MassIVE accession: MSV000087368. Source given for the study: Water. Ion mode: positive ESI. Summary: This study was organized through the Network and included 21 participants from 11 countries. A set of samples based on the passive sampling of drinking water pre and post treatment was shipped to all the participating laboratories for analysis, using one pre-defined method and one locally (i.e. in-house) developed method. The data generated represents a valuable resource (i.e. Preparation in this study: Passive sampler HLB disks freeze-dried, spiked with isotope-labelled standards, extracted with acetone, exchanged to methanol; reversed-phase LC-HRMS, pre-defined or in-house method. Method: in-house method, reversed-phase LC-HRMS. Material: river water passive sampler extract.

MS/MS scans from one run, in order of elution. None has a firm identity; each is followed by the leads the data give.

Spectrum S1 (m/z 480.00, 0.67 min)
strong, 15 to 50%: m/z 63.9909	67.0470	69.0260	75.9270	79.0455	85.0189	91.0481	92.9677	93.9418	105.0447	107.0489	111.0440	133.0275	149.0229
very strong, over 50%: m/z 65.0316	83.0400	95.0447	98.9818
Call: Reads as inorganic or metal-containing ion. A better scan would help confirm this. Confidence 0.78.

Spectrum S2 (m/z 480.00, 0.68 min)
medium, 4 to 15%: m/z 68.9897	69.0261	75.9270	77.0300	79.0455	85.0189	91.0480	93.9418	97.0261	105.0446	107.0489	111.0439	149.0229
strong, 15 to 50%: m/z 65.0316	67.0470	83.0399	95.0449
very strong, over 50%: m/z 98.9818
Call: Reads as inorganic or metal-containing ion. A better scan would help confirm this. Confidence 0.78.

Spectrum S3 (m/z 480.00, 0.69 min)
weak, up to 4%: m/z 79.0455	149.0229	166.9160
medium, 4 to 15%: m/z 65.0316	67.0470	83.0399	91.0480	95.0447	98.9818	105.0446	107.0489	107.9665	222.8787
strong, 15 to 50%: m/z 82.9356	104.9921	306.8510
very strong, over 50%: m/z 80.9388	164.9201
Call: Reads as inorganic or metal-containing ion. Confidence 0.80.

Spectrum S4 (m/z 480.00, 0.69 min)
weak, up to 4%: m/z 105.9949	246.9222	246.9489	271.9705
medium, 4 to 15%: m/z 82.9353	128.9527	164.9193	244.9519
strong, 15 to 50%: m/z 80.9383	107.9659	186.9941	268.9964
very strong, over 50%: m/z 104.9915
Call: Reads as inorganic or metal-containing ion. A better scan would help confirm this. Confidence 0.78.

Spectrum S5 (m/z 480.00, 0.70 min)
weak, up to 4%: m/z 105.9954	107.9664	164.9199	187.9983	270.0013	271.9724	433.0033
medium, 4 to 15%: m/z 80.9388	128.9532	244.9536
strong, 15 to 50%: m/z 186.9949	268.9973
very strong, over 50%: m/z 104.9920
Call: Reads as inorganic or metal-containing ion. A better scan would help confirm this. Confidence 0.78.

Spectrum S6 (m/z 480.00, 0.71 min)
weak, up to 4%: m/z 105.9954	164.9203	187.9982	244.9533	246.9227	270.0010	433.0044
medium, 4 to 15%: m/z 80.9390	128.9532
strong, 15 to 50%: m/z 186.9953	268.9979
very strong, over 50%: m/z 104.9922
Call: Reads as inorganic or metal-containing ion. A better scan would help confirm this. Confidence 0.78.

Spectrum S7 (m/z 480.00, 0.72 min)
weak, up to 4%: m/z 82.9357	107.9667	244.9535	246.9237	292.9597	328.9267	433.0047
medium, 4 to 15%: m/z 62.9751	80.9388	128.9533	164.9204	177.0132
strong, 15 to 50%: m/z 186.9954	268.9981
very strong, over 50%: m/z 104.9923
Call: Reads as inorganic or metal-containing ion. A better scan would help confirm this. Confidence 0.78.

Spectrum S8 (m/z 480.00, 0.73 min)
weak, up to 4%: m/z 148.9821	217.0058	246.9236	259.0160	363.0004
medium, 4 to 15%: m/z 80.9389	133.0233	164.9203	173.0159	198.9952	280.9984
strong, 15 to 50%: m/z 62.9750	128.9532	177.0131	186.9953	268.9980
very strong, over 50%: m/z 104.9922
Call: Reads as inorganic or metal-containing ion. A better scan would help confirm this. Confidence 0.78.
